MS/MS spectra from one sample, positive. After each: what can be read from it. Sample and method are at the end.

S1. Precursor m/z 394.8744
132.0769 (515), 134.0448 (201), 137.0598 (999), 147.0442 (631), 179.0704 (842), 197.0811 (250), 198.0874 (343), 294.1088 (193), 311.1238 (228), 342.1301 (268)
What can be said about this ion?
Unassigned. RT = 15 s

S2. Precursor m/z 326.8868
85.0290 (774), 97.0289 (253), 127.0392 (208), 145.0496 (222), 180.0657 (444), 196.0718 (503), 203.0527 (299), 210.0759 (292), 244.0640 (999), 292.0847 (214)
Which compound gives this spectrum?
Fragments with one fitting formula: 97.0289 C5H5O2+, 85.0290 C4H5O2+. RT = 15 s

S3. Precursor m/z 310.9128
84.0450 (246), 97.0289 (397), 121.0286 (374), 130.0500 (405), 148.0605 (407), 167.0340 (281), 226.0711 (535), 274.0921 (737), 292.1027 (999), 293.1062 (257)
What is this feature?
Fragments with one fitting formula: 97.0289 C5H5O2+, 84.0450 C4H6NO+. Possible markers: 84.0450 (glutamate or glutamine fragment). RT = 15 s

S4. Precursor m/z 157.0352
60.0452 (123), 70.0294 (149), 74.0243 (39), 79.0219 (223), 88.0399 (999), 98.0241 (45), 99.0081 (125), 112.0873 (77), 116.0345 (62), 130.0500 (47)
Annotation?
Fragments with one fitting formula: 88.0399 C3H6NO2+. RT = 19 s

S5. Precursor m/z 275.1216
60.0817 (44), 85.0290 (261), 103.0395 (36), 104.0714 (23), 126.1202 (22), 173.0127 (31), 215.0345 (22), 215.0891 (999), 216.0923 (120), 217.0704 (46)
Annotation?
Ranked ion formulas (unconfirmed): C15H19N2OS+ (27% of fragment height). RT = 28 s

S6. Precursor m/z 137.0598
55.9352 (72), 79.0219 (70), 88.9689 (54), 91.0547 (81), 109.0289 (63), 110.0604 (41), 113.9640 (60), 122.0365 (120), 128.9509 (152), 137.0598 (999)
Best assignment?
C8H9O2+; most likely C8H8O2 as [M+H]+. No structure assigned. RT = 33 s

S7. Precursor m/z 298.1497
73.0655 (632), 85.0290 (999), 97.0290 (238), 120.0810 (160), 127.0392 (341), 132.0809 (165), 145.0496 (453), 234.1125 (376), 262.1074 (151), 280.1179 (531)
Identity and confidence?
Fragments with one fitting formula: 97.0290 C5H5O2+, 85.0290 C4H5O2+. RT = 35 s

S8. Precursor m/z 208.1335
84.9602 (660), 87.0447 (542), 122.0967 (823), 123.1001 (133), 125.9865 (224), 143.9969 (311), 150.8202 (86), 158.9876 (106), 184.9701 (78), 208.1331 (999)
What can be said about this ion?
Ion formula C12H18NO2+; adduct and structure open. This scan alone may not settle the call. RT = 46 s

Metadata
Organism listed for the study: Homo sapiens
Acquired on: Q Exactive
Study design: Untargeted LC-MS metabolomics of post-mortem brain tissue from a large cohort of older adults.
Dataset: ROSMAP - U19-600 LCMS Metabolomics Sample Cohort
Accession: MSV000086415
